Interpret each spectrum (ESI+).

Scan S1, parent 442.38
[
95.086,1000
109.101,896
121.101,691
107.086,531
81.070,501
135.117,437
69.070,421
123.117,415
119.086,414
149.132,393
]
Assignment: Small ions: 149.132 C11H17+, 135.117 C10H15+, 123.117 C9H15+, 119.086 C9H11+, 109.101 C8H13+, 107.086 C8H11+, 95.086 C7H11+, 81.070 C6H9+, 69.070 C5H9+. Observed at 6.7 min.

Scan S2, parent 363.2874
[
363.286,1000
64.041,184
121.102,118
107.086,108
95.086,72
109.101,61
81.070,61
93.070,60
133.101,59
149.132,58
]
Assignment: Small ions: 149.132 C11H17+, 133.101 C10H13+, 109.101 C8H13+, 107.086 C8H11+, 95.086 C7H11+, 93.070 C7H9+, 81.070 C6H9+. Observed at 6.4 min.

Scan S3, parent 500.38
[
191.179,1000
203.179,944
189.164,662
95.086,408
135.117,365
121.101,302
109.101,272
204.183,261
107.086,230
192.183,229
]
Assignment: Tentative composition C32H51O4+. What was isolated is the M+1 isotope of that ion. Observed at 6.5 min.

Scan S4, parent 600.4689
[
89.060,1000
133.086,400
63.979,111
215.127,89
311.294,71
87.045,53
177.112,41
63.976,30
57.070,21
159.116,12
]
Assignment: Small ions: 133.086 C6H13O3+, 89.060 C4H9O2+, 87.045 C4H7O2+. Observed at 6.6 min.

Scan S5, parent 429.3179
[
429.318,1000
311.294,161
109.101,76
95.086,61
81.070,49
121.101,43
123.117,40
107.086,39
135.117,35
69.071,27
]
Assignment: Small ions: 135.117 C10H15+, 123.117 C9H15+, 109.101 C8H13+, 107.086 C8H11+, 95.086 C7H11+, 81.070 C6H9+. Observed at 6.6 min.

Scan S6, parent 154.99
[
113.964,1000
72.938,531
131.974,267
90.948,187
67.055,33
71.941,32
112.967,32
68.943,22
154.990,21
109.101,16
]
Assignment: Likely inorganic or metal-containing ion. Observed at 6.5 min.

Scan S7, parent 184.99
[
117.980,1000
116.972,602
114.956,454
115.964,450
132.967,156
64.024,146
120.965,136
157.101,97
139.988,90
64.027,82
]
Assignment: Likely inorganic or metal-containing ion. Observed at 6.7 min.

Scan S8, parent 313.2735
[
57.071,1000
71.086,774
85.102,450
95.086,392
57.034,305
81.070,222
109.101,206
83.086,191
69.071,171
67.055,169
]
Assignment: Small ions: 109.101 C8H13+, 95.086 C7H11+, 85.102 C6H13+, 83.086 C6H11+, 81.070 C6H9+, 71.086 C5H11+, 67.055 C5H7+. Observed at 6.5 min.

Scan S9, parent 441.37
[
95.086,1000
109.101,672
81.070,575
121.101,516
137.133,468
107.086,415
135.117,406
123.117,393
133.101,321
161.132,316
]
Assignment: Small ions: 161.132 C12H17+, 137.133 C10H17+, 135.117 C10H15+, 133.101 C10H13+, 123.117 C9H15+, 109.101 C8H13+, 107.086 C8H11+, 95.086 C7H11+, 81.070 C6H9+. Observed at 6.4 min.

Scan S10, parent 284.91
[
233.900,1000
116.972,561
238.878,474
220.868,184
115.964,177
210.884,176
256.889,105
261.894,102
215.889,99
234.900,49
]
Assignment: Likely inorganic or metal-containing ion. Observed at 6.4 min.

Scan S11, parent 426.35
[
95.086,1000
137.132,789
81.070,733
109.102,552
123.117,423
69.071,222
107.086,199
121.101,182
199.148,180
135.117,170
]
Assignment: Small ions: 137.132 C10H17+, 135.117 C10H15+, 123.117 C9H15+, 109.102 C8H13+, 107.086 C8H11+, 95.086 C7H11+, 81.070 C6H9+, 69.071 C5H9+. Observed at 6.6 min.

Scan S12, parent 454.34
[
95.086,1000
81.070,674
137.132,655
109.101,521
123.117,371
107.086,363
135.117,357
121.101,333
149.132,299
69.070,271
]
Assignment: Tentative composition C30H45O3+. What was isolated is the M+1 isotope of that ion. Observed at 6.7 min.

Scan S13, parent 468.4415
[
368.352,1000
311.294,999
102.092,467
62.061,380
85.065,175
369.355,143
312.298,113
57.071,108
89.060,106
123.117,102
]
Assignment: Small ions: 123.117 C9H15+, 102.092 C5H12NO+, 89.060 C4H9O2+, 85.065 C5H9O+, 62.061 C2H8NO+. Observed at 6.7 min.

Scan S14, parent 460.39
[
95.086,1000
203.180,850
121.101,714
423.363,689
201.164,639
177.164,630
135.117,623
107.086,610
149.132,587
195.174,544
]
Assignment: Small ions: 149.132 C11H17+, 135.117 C10H15+, 107.086 C8H11+, 95.086 C7H11+. Observed at 6.7 min.

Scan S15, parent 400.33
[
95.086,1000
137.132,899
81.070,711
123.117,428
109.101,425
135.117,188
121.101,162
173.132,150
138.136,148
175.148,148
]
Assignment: Tentative composition C27H43O2+. What was isolated is the M+1 isotope of that ion. Observed at 6.4 min.

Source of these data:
Sample origin: Euphorbiaceae
Instrument: Q-Exactive Plus
Preparation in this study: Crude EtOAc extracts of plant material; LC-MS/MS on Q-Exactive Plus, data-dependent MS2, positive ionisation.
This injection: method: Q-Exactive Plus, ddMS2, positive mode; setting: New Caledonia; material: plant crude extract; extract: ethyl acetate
Data set: New Caledonian Euphorbiaceae part2
Accession: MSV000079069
